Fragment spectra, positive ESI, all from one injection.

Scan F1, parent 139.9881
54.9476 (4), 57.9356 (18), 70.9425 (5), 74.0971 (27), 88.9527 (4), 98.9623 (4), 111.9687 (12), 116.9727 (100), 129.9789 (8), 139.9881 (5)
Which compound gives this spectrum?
Reads as inorganic or metal-containing ion. It comes off at 10.1 min.

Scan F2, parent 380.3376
57.0707 (33, C4H9+), 71.0862 (23, C5H11+), 74.0970 (7), 85.1017 (19, C6H13+), 89.0604 (100), 107.0703 (8, C4H11O3+), 133.0862 (36), 151.0962 (7, C6H15O4+), 177.1111 (6), 195.1226 (19, C8H19O5+ (loss of C12H27N))
What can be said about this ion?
[M+NH4]+ of C20H42O5; probably 3,6,9,12-Tetraoxatetracosan-1-ol, CCCCCCCCCCCCOCCOCCOCCOCCO or a near isomer. Class: Organooxygen compounds. It comes off at 11.2 min.
Possible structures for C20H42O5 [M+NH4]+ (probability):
- 3,6,9,12-Tetraoxatetracosan-1-ol, CCCCCCCCCCCCOCCOCCOCCOCCO: 80%
- 2-[2-[2-[2-(5-methylundecoxy)ethoxy]ethoxy]ethoxy]ethanol, CCCCCCC(C)CCCCOCCOCCOCCOCCO: 5%
- none of these: 15%

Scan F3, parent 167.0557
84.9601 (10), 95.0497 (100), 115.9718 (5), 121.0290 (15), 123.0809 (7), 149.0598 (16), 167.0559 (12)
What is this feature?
No formula scored well. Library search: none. It comes off at 9.9 min.

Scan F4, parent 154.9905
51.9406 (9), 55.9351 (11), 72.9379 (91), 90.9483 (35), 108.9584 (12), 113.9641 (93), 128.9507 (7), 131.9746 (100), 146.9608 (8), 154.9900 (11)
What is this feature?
Reads as inorganic or metal-containing ion. It comes off at 10.1 min.

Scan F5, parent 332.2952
57.0706 (10, C4H9+), 74.0972 (100, C4H12N+), 102.1171 (5), 219.2653 (38)
What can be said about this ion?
Best ion formula, uncertain: C22H38NO+. It comes off at 11.2 min.
Possible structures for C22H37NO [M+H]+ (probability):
- CCN(CC)Cc1cc(C(C)(C)CC)cc(C2CCCCC2)c1O: 11%
- none of these: 89%

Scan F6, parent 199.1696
55.0550 (12, C4H7+ (loss of C8H16O2)), 69.0706 (100, C5H9+ (loss of C7H14O2)), 71.0499 (4, C4H7O+ (loss of C8H16O)), 72.0454 (4), 74.0971 (57), 83.0861 (5, C6H11+ (loss of C6H12O2)), 100.0765 (16), 111.1172 (53, C8H15+ (loss of C4H8O2)), 144.0258 (3), 181.1566 (3)
Which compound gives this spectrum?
Likely formula C12H22O2 ([M+H]+, ion C12H23O2+). It comes off at 11.2 min.

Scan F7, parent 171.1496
55.0550 (11, C4H7+ (loss of C5H12N2O)), 59.9976 (4), 69.0704 (5, C5H9+ (loss of C4H10N2O)), 72.0451 (91, C3H6NO+ (loss of C6H13N)), 83.0861 (28, C6H11+ (loss of C3H8N2O)), 89.0716 (100, C3H9N2O+ (loss of C6H10)), 102.0187 (4), 148.9780 (8), 154.0935 (4), 171.1496 (85, C9H19N2O+ precursor)
What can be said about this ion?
Likely formula C9H18N2O ([M+H]+, ion C9H19N2O+). It comes off at 10.1 min.
Possible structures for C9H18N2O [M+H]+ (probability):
- 3-Cyclohexyl-1,1-dimethylurea, CN(C)C(=O)NC1CCCCC1: 28%
- none of these: 72%

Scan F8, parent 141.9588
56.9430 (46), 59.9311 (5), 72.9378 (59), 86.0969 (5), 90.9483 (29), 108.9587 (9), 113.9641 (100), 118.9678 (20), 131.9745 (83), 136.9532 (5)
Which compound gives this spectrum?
Reads as inorganic or metal-containing ion. It comes off at 10.0 min.

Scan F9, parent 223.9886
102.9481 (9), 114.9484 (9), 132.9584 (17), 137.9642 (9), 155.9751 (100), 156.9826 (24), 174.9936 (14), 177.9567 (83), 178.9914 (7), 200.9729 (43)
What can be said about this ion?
Reads as inorganic or metal-containing ion. It comes off at 10.0 min.

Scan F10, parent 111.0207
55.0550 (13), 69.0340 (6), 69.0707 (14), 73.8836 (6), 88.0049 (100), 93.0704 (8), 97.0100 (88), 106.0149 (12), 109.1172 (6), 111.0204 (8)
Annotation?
No formula scored well. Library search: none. It comes off at 10.8 min.

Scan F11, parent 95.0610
54.0345 (3, C3H4N+ (loss of C2H3N)), 55.0550 (3, C4H7+ (loss of CN2)), 67.0549 (11), 67.0684 (2), 68.0502 (7, C4H6N+ (loss of HCN)), 95.0609 (100, C5H7N2+ precursor)
Which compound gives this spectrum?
Likely formula C5H6N2 ([M+H]+, ion C5H7N2+). It comes off at 10.4 min.
Possible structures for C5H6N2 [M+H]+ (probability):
- 2-methylpyrazine, Cc1cnccn1: 25%
- 2-methyl-2,3-diazabicyclo[3.1.0]hexa-1(5),3-diene, Cn1ncc2c1C2: 3%
- none of these: 72%

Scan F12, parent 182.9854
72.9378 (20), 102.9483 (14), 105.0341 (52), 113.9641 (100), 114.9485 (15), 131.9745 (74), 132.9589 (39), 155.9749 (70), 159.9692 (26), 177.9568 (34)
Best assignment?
Reads as inorganic or metal-containing ion. It comes off at 9.7 min.

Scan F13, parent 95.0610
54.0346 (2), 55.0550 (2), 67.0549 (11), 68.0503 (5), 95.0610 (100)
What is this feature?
Likely formula C5H6N2 ([M+H]+, ion C5H7N2+). It comes off at 10.8 min.

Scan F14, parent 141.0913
55.0550 (100, C4H7+ (loss of C4H6O2)), 55.9462 (10), 56.9430 (9), 69.0343 (55, C4H5O+ (loss of C4H8O)), 87.0446 (24, C4H7O2+ (loss of C4H6)), 90.9485 (10), 112.9673 (15), 113.9640 (25), 116.9725 (12), 131.9744 (22)
Identity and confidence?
Best ion formula, uncertain: C8H13O2+. This spectrum alone may not be enough to confirm it. It comes off at 10.0 min.

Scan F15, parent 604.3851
74.0971 (6), 87.0446 (35, C4H7O2+), 121.0650 (19, C8H9O+), 163.0752 (16, C10H11O2+), 177.1277 (100, C12H17O+ (piece *Cc1cc(C)c(O)c(C(C)(C)C)c1)), 207.1020 (27, C12H15O3+), 217.9151 (4), 219.1382 (9, C14H19O2+ (piece *C(=O)CCc1cc(C)c(O)c(C(C)(C)C)c1)), 219.8780 (25), 263.1647 (30, C16H23O3+ (piece *CCOC(=O)CCc1cc(C)c(O)c(C(C)(C)C)c1))
What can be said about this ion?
Likely Cc1cc(CCC(=O)OCCOCCOCCOC(=O)CCc2cc(C)c(O)c(C(C)(C)C)c2)cc(C(C)(C)C)c1O (C34H50O8, [M+NH4]+). Class: Benzene and substituted derivatives. It comes off at 11.1 min.
Possible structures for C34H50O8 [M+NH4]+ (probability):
- Cc1cc(CCC(=O)OCCOCCOCCOC(=O)CCc2cc(C)c(O)c(C(C)(C)C)c2)cc(C(C)(C)C)c1O: 83%
- none of these: 17%

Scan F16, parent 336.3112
57.0707 (35, C4H9+), 69.0708 (8, C5H9+), 71.0863 (29, C5H11+), 81.0706 (7, C6H9+), 85.1019 (17, C6H13+), 89.0603 (100), 95.0858 (8, C7H11+), 133.0857 (13), 151.0966 (29, C6H15O4+ (loss of C12H27N)), 303.3400 (8)
Annotation?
[M+NH4]+ of C18H38O4; probably Triethylene Glycol Monododecyl Ether, CCCCCCCCCCCCOCCOCCOCCO or a near isomer. It comes off at 11.2 min.
Possible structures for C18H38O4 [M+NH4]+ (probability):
- Triethylene Glycol Monododecyl Ether, CCCCCCCCCCCCOCCOCCOCCO: 77%
- 2-[2-[2-(10-methylundecoxy)ethoxy]ethoxy]ethanol, CC(C)CCCCCCCCCOCCOCCOCCO: 3%
- none of these: 20%

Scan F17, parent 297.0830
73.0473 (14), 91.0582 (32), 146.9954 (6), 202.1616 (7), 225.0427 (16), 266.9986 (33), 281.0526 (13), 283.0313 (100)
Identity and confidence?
Likely iron adduct ion: FeC10H25O4S+. It comes off at 10.2 min.

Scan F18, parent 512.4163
57.0706 (26, C4H9+), 71.0863 (23, C5H11+), 73.0655 (5, C4H9O+), 85.1018 (15, C6H13+), 87.0447 (3), 89.0603 (100, C4H9O2+), 133.0862 (43, C6H13O3+), 177.1121 (11, C8H17O4+), 223.9607 (3), 327.2019 (4)
Which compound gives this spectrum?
Tentatively Dodecylheptaglycol, CCCCCCCCCCCCOCCOCCOCCOCCOCCOCCOCCO or a related isomer (C26H54O8, [M+NH4]+). Class: Organooxygen compounds. It comes off at 11.1 min.
Possible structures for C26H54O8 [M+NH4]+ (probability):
- Dodecylheptaglycol, CCCCCCCCCCCCOCCOCCOCCOCCOCCOCCOCCO: 33%
- none of these: 67%

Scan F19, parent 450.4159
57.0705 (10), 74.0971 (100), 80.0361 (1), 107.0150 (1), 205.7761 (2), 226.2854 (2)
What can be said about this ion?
No formula scored well. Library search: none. It comes off at 11.3 min.

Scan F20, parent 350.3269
71.0866 (6, C5H11+), 89.0603 (100), 133.0862 (10), 151.0965 (46, C6H15O4+ (loss of C13H29N)), 258.1104 (6)
What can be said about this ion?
Tentatively 2-[2-(2-tridecoxyethoxy)ethoxy]ethanol, CCCCCCCCCCCCCOCCOCCOCCO or a related isomer (C19H40O4, [M+NH4]+). It comes off at 11.3 min.
Possible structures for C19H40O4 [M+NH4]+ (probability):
- 2-[2-(2-tridecoxyethoxy)ethoxy]ethanol, CCCCCCCCCCCCCOCCOCCOCCO: 55%
- 1-[2-[2-(2-pentoxyethoxy)ethoxy]ethoxy]octane, CCCCCCCCOCCOCCOCCOCCCCC: 10%
- none of these: 35%

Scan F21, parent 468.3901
57.0706 (30, C4H9+), 71.0862 (25, C5H11+), 73.0653 (4, C4H9O+), 74.0971 (4), 85.1019 (18, C6H13+), 89.0603 (100), 99.1175 (3), 133.0862 (37), 177.1122 (9), 283.1746 (6)
What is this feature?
Tentatively Hexaethylene glycol monododecyl ether, CCCCCCCCCCCCOCCOCCOCCOCCOCCOCCO or a related isomer (C24H50O7, [M+NH4]+). It comes off at 11.1 min.
Possible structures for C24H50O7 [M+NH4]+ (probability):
- Hexaethylene glycol monododecyl ether, CCCCCCCCCCCCOCCOCCOCCOCCOCCOCCO: 34%
- none of these: 66%

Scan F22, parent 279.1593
57.0706 (17, C4H9+), 95.0496 (6, C6H7O+ (loss of C10H16O3)), 95.0859 (5, C7H11+ (loss of C9H12O4)), 124.0871 (6), 149.0236 (100, C8H5O3+ (loss of C8H18O)), 156.0120 (6), 204.0443 (8), 219.0570 (11), 222.0387 (8), 234.1372 (8)
What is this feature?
Likely formula C16H22O4 ([M+H]+, ion C16H23O4+). Class: Benzene and substituted derivatives. It comes off at 11.0 min.
Possible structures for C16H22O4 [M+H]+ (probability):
- Dibutyl phthalate, CCCCOC(=O)c1ccccc1C(=O)OCCCC: 30%
- Diisobutyl phthalate, CC(C)COC(=O)c1ccccc1C(=O)OCC(C)C: 6%
- none of these: 64%

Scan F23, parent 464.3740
53.3847 (3), 57.0707 (14, C4H9+), 69.9818 (4), 74.0971 (100, C4H12N+), 93.3357 (3), 221.7221 (12)
Annotation?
Composition C28H50NO4+; not identified further. It comes off at 10.8 min.

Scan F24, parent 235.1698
57.0706 (36, C4H9+ (piece *C(C)(C)C)), 66.9120 (2), 92.0207 (2), 102.8585 (2), 123.0444 (3, C7H7O2+ (loss of C8H16)), 179.1069 (33, C11H15O2+ (piece *c1cc(C=O)cc(C(C)(C)C)c1O)), 186.2291 (2), 235.1694 (100, C15H23O2+ precursor)
Identity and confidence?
Likely 3,5-Ditert-butyl-4-hydroxybenzaldehyde, CC(C)(C)c1cc(C=O)cc(C(C)(C)C)c1O (C15H22O2, [M+H]+). It comes off at 10.7 min.
Possible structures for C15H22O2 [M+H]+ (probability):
- 3,5-Ditert-butyl-4-hydroxybenzaldehyde, CC(C)(C)c1cc(C=O)cc(C(C)(C)C)c1O: 88%
- 3,5-Di-tert-butylsalicylaldehyde, CC(C)(C)c1cc(C=O)c(O)c(C(C)(C)C)c1: 6%
- none of these: 6%

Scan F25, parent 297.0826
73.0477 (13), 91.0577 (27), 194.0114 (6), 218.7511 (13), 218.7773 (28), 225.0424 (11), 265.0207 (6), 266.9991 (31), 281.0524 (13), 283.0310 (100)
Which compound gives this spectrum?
Likely iron adduct ion: FeC10H25O4S+. It comes off at 10.9 min.

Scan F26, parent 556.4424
57.0706 (29, C4H9+), 71.0862 (28, C5H11+), 73.0655 (7, C4H9O+), 85.1019 (17, C6H13+), 87.0444 (5, C4H7O2+), 89.0603 (100, C4H9O2+), 133.0862 (36, C6H13O3+), 177.1116 (9), 217.7520 (7), 217.7788 (9)
Identity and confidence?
Tentatively Octaethylene glycol monododecyl ether, CCCCCCCCCCCCOCCOCCOCCOCCOCCOCCOCCOCCO or a related isomer (C28H58O9, [M+NH4]+). Class: Organooxygen compounds. It comes off at 11.1 min.
Possible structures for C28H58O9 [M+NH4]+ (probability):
- Octaethylene glycol monododecyl ether, CCCCCCCCCCCCOCCOCCOCCOCCOCCOCCOCCOCCO: 43%
- none of these: 57%

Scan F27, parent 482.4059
71.0863 (2), 74.0970 (3), 87.0445 (3), 89.0603 (100), 107.0709 (3), 133.0862 (51), 177.1129 (14), 195.1233 (3), 239.1484 (2), 283.1756 (15, C12H27O7+ (loss of C13H29N))
Annotation?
Likely formula C25H52O7 ([M+NH4]+, ion C25H56NO7+). Class: Organooxygen compounds. It comes off at 11.3 min.
Possible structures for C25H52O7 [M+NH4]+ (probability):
- CCCCCCCCCCCCCOCCOCCOCCOCCOCCOCCO: 27%
- CCCCCCCCCCCC(C)OCCOCCOCCOCCOCCOCCO (in silico): 8%
- none of these: 65%

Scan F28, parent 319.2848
57.0707 (48, C4H9+), 71.0863 (33, C5H11+), 85.1017 (23, C6H13+), 89.0603 (100), 107.0707 (6, C4H11O3+), 133.0861 (14), 151.0967 (11, C6H15O4+ (loss of C12H24)), 218.0015 (37), 303.3163 (5), 303.3494 (5)
What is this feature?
Likely formula C18H38O4 ([M+H]+, ion C18H39O4+). Class: Organooxygen compounds. It comes off at 11.2 min.
Possible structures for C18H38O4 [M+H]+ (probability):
- Triethylene Glycol Monododecyl Ether, CCCCCCCCCCCCOCCOCCOCCO: 30%
- none of these: 70%

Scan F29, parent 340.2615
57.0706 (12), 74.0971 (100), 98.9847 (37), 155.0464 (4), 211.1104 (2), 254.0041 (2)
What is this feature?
No formula scored well. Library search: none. It comes off at 10.5 min.

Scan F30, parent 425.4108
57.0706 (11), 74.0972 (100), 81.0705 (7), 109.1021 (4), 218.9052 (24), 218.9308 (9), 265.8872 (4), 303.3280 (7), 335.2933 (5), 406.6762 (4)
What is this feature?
Ranked ion formulas (unconfirmed): C26H53N2O2+, score 0.52. The first would be C26H52N2O2 as [M+H]+. Assuming C26H53N2O2+: peaks explained: 109.1021 C8H13+, 81.0705 C6H9+, 74.0972 C4H12N+, 57.0706 C4H9+. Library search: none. It comes off at 11.3 min.

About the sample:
MS platform: Q Exactive HF
Sample: run type: pooled QC
Data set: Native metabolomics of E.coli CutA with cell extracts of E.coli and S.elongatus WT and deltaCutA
